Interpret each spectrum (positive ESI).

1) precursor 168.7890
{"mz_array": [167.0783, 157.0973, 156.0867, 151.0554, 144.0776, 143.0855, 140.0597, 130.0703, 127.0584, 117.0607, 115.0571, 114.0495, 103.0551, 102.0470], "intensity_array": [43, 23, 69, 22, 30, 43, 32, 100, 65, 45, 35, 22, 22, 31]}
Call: Not annotated. RT 9.3 min.

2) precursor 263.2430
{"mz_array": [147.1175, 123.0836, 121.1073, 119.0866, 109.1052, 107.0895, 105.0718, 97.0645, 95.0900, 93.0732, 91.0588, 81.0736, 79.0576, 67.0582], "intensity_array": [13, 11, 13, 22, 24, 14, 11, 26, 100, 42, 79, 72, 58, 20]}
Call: No confident match or formula. RT 7.9 min.

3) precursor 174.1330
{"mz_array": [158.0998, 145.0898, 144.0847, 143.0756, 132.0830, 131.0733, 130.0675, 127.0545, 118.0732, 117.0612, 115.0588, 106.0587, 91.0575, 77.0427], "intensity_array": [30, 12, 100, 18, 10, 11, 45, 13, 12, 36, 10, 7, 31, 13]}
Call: Losses from the precursor: C3H9N to 115.0588. RT 9.9 min.

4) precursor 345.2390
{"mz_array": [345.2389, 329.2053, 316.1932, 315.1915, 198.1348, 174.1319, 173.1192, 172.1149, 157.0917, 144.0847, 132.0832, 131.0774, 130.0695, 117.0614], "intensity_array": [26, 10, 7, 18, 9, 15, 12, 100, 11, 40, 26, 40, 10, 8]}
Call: Tentative composition C21H33N2S+. RT 8.8 min.

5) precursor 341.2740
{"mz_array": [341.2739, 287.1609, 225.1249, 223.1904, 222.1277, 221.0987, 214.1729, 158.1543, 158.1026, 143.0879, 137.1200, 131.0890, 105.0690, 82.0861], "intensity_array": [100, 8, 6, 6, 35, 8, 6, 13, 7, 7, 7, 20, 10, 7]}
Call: Unassigned. RT 7.7 min.

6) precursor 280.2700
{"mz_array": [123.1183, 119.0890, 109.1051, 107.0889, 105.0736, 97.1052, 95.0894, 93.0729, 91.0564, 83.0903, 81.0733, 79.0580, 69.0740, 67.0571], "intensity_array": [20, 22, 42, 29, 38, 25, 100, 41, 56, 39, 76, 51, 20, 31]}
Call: Unassigned. RT 8.0 min.

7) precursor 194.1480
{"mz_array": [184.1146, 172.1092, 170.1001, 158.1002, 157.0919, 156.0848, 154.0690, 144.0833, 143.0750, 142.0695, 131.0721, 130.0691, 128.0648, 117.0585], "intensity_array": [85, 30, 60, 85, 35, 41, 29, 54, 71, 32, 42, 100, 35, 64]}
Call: Not annotated. RT 10.6 min.

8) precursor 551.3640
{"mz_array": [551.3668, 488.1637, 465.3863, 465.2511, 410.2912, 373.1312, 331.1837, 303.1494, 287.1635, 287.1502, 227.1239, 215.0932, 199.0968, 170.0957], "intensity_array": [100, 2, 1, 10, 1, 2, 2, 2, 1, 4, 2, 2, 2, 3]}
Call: No confident match or formula. RT 6.8 min.

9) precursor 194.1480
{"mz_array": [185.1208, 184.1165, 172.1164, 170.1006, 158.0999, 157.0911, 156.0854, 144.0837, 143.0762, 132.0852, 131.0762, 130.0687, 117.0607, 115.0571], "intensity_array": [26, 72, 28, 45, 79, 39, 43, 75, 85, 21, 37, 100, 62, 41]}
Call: Unknown. RT 8.9 min.

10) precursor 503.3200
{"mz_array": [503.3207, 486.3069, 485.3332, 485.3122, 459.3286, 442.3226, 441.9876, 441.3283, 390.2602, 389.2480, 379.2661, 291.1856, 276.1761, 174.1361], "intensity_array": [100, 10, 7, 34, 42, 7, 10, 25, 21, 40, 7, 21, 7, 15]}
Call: Losses from the precursor: CO2 to 459.3286. Fragments with one fitting formula: 174.1361 C6H16N5O+. RT 8.3 min.

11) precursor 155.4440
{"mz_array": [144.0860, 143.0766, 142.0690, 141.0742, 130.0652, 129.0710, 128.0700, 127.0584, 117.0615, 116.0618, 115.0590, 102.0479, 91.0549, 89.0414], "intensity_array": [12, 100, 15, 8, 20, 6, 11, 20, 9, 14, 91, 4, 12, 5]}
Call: Unknown. RT 7.1 min.

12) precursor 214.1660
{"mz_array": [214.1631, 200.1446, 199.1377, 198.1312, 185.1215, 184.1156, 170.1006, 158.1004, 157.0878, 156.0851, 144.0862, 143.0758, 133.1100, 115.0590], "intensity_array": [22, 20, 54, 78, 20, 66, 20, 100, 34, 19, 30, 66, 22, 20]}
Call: Unassigned. RT 8.7 min.

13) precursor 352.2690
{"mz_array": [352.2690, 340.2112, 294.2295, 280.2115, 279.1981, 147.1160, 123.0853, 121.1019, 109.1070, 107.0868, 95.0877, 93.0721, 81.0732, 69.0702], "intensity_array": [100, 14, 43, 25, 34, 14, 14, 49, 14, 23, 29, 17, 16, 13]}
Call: Fragments with one fitting formula: 121.1019 C9H13+, 107.0868 C8H11+, 69.0702 C5H9+. RT 8.7 min.

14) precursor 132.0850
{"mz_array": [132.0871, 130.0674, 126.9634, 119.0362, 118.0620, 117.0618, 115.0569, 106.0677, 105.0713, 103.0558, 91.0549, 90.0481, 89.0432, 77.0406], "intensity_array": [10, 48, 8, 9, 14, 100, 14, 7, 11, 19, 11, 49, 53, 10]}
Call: Unknown. RT 10.1 min.

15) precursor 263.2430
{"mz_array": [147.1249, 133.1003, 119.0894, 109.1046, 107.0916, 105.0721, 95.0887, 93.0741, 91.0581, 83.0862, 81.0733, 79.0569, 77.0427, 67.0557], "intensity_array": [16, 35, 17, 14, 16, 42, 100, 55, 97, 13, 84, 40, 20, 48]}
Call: Fragments with one fitting formula: 147.1249 C5H15N4O+. RT 9.8 min.

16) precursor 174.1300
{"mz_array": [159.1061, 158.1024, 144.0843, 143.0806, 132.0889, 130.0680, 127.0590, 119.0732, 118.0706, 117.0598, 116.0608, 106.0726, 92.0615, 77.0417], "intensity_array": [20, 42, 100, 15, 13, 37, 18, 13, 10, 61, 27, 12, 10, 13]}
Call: Tentative composition C12H16N+. This scan alone may not settle the call. Much of the strong signal is not assigned to this ion. RT 6.8 min.

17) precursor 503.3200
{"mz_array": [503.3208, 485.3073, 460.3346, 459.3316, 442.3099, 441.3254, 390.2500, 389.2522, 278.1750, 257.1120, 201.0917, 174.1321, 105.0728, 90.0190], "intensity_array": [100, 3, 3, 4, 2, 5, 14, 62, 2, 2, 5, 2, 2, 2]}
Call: Ranked ion formulas (unconfirmed): C25H47N2O6S+ 0.11. RT 7.7 min.

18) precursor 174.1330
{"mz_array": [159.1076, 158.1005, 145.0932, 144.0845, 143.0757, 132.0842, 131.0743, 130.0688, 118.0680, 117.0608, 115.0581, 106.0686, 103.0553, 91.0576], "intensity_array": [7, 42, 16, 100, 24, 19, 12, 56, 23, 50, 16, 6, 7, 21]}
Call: Losses from the precursor: C3H9N to 115.0581. Ranked ion formulas (unconfirmed): C9H20NS+ 0.49. RT 7.4 min.

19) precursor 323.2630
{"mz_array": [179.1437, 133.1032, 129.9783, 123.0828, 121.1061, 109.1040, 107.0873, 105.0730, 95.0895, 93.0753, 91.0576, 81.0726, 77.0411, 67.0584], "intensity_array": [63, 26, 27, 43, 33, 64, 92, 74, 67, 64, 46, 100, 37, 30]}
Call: Tentative composition C20H35O3+. Much of the strong signal is not assigned to this ion. RT 9.9 min.

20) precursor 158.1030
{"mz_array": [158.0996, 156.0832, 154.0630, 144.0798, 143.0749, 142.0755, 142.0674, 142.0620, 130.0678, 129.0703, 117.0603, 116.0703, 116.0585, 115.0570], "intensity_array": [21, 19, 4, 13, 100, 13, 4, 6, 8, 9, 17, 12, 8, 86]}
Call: Unknown. RT 8.6 min.

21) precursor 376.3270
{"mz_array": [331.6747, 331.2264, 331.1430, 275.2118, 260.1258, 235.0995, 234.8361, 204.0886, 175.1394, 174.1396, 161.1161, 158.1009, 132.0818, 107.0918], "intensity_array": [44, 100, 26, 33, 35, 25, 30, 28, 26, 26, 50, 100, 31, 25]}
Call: Fragments with one fitting formula: 132.0818 C9H10N+. RT 9.5 min.

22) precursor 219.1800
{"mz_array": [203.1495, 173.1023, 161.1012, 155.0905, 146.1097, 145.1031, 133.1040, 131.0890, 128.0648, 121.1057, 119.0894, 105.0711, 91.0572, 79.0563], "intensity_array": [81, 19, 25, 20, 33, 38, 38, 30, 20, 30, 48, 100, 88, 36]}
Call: Unassigned. RT 10.5 min.

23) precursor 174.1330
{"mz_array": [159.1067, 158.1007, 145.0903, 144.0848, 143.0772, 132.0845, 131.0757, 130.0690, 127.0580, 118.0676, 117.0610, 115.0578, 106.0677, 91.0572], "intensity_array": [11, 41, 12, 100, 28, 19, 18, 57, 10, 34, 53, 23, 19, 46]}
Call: Losses from the precursor: C3H6 to 132.0845, C3H9N to 115.0578. Ranked ion formulas (unconfirmed): C9H20NS+ 0.43. RT 9.1 min.

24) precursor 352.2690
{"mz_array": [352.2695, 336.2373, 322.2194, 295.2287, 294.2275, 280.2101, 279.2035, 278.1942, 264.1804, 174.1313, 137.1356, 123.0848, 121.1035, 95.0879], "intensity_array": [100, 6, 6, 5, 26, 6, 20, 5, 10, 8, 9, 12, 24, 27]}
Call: No annotation. RT 7.7 min.

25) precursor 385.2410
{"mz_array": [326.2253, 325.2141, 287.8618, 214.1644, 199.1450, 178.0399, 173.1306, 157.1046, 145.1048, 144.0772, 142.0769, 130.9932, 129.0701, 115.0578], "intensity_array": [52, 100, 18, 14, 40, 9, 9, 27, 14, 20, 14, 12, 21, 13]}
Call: Tentative composition C24H33O4+. RT 6.8 min.

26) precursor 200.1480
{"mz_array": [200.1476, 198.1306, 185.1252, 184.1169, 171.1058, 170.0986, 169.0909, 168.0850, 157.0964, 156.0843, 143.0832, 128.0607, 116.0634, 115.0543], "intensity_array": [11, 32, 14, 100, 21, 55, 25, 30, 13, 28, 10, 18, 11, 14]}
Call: Unknown. RT 8.8 min.

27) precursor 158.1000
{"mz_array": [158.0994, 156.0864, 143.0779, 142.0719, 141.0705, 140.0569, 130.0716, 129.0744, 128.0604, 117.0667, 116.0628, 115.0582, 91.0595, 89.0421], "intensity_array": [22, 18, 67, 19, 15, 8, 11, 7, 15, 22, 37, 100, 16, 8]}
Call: No confident match or formula. RT 8.8 min.

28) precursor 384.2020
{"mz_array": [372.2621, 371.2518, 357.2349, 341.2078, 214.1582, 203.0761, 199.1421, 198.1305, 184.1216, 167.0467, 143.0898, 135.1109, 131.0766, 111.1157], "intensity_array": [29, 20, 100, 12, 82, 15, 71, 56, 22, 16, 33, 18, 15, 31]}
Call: Unknown. RT 9.6 min.

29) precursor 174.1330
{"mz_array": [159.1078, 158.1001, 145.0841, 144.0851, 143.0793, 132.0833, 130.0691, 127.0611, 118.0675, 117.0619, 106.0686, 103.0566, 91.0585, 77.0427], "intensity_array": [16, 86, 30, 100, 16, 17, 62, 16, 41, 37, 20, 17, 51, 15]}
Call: Losses from the precursor: C5H8 to 106.0686. RT 8.7 min.

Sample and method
Sample origin: Bacillus velezensis
MS platform: Xevo G2 Q-Tof
Preparation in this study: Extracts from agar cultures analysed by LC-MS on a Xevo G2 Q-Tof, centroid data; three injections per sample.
Run details: treatment: monoculture (no co-culture partner); medium: PDA
Title: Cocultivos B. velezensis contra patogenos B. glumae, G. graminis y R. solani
Tags: coculture
